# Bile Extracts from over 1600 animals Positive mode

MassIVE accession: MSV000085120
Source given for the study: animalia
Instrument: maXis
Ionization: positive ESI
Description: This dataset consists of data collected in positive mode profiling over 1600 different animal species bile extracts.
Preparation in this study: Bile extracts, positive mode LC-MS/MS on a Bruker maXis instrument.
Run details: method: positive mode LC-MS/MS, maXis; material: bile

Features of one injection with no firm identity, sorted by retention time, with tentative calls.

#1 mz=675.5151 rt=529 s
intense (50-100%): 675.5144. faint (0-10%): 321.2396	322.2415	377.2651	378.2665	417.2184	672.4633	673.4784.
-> Tentative composition C39H72NaO7+.

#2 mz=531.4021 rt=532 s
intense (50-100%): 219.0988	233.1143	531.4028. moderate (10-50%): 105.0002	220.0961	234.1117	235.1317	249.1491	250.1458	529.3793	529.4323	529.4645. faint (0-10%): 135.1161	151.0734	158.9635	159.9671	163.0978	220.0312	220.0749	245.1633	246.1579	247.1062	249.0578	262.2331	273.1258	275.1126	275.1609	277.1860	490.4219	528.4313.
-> Tentative composition C30H59O5S+. A better scan would help confirm this. Much of the strong signal is not assigned to this ion.

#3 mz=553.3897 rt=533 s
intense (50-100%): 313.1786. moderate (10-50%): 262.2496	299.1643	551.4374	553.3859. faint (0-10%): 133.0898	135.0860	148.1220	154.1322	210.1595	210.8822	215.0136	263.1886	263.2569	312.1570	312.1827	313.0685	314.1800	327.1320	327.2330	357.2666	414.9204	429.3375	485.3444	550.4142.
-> Tentative composition C30H58NaO5S+. A better scan would help confirm this.
Structure candidates for C30H58O5S [M+Na]+, most likely first: Didodecyl 3,3'-sulphinylbispropionate, CCCCCCCCCCCCOC(=O)CC[S+]([O-])CCC(=O)OCCCCCCCCCCCC 0.24 | none of these 0.76
Fragment ions: 553.3859 = precursor | 429.3375 = C25H49O3S+ | 313.1786 = C15H30NaO3S+

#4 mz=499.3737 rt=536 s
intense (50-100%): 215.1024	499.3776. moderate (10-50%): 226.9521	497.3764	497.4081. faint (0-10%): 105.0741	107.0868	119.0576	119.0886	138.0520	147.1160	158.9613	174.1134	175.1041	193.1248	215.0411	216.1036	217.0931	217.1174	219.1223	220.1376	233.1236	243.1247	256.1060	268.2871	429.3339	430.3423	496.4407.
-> Tentative composition C27H51N2O6+.
Fragment ions: 499.3776 = precursor | 429.3339 = C23H45N2O5+ (C4H6O lost) | 217.1174 = C9H17N2O4+ | 215.1024 = C9H15N2O4+ | 147.1160 = C11H15+ | 107.0868 = C8H11+

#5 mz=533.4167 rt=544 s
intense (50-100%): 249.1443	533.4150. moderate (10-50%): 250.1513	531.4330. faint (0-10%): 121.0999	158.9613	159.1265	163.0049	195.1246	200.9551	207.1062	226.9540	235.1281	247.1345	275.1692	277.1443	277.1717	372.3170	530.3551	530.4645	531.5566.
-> Tentative composition C31H58NaO5+.
Fragment ions: 533.4150 = precursor | 249.1443 = C13H22NaO3+

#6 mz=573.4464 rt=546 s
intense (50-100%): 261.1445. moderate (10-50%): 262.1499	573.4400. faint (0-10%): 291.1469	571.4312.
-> Formula candidates: C31H61N2O7+, score 0.25.

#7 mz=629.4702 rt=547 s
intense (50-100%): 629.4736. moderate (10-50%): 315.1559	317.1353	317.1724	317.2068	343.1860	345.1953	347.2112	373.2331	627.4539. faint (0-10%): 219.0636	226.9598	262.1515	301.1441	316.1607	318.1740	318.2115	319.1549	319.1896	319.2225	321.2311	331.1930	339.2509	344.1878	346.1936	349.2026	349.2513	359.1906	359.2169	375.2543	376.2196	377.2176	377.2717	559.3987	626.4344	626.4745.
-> Tentative composition C37H66NaO6+.
Fragment ions: 629.4736 = precursor | 559.3987 = C32H56NaO6+ (C5H10 lost) | 377.2717 = C23H37O4+ | 375.2543 = C23H35O4+ | 373.2331 = C21H34NaO4+ | 359.2169 = C20H32NaO4+ | 349.2026 = C20H29O5+ | 343.1860 = C19H28NaO4+ | 331.1930 = C20H27O4+ | 319.2225 = C18H32NaO3+ | 317.2068 = C18H30NaO3+

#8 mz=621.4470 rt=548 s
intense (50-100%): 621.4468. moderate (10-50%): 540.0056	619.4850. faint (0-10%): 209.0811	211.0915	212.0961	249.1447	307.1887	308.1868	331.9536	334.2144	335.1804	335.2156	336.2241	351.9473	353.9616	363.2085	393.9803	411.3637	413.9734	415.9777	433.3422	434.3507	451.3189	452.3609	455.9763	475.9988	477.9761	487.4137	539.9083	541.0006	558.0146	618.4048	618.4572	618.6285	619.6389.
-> Tentative composition C38H62NaO5+. Another ion of the same compound would help confirm this.

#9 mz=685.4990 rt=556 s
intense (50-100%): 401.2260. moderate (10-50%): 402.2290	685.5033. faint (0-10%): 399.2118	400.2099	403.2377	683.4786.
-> Tentative composition C40H70NaO7+.
Fragment ions: 685.5033 = precursor | 401.2260 = C22H34NaO5+ | 399.2118 = C22H32NaO5+

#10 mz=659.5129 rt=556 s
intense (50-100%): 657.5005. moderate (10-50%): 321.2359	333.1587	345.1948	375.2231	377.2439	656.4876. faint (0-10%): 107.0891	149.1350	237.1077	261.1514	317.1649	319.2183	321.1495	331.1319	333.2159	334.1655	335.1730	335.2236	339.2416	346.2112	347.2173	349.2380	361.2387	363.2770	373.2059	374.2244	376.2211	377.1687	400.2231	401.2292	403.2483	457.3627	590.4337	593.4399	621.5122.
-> Tentative composition C39H70NaO6+. What was isolated is the M+2 isotope of that ion.

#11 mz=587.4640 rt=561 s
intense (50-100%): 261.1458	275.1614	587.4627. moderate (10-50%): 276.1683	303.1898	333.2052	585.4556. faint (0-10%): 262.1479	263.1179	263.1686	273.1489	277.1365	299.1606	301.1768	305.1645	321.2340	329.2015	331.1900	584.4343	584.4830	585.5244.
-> Tentative composition C35H64NaO5+.
Structure candidates for C35H64O5 [M+Na]+, most likely first: CCCCCCCCCCCCCCCCC(O)C1CCC(C(O)CCCCCCCCC2=CC(C)OC2=O)O1 0.08 | CCCCCCCCCCCCCCCCCCC(O)C1CCC(C(O)CCCCCCC2=CC(C)OC2=O)O1 0.07 | CCCCCCCCCCCC(O)C1CCC(C(O)CCCCCCCCCCCCCC2=CC(C)OC2=O)O1 0.04 | CCCCCCCCCCCCCC(O)C1CCC(C(O)CCCCCCCCCCCC2=CC(C)OC2=O)O1 0.04 | none of these 0.77
Fragment ions: 587.4627 = precursor | 333.2052 = C18H30NaO4+ | 331.1900 = C18H28NaO4+ | 303.1898 = C17H28NaO3+

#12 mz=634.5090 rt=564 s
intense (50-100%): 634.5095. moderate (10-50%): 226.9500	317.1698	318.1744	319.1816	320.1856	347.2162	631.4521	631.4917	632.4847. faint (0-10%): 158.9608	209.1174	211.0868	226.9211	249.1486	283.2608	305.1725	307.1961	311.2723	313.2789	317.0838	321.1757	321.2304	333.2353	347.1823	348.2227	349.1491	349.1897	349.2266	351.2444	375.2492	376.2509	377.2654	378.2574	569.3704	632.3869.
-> Tentative composition C34H69N2O8+. What was isolated is the M+1 isotope of that ion.

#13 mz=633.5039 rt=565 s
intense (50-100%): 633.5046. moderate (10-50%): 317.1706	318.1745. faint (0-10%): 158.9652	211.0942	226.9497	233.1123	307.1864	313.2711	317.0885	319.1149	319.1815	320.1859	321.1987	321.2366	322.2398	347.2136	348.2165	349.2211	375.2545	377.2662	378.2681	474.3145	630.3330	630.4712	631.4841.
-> Tentative composition C34H69N2O8+. A better scan would help confirm this.

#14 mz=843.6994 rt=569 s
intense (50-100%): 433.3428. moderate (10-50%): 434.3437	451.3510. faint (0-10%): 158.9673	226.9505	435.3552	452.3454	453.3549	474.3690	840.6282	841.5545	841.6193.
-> Tentative composition C58H92NaO2+.
Fragment ions: 451.3510 = C29H48NaO2+

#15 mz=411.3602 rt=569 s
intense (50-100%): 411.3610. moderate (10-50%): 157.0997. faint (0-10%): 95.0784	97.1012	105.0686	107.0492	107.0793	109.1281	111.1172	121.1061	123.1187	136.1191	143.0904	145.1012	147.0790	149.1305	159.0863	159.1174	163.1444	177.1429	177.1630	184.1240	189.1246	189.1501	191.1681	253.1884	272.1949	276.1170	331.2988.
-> Tentative composition C29H47O+. A better scan would help confirm this.

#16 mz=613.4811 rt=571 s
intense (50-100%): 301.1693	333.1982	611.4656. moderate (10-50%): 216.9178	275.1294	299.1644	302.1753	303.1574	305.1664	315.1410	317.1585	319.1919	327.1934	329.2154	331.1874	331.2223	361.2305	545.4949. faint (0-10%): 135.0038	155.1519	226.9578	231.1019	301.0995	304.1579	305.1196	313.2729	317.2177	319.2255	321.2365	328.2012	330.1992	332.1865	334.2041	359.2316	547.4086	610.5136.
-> Tentative composition C37H66NaO5+. A better scan would help confirm this.
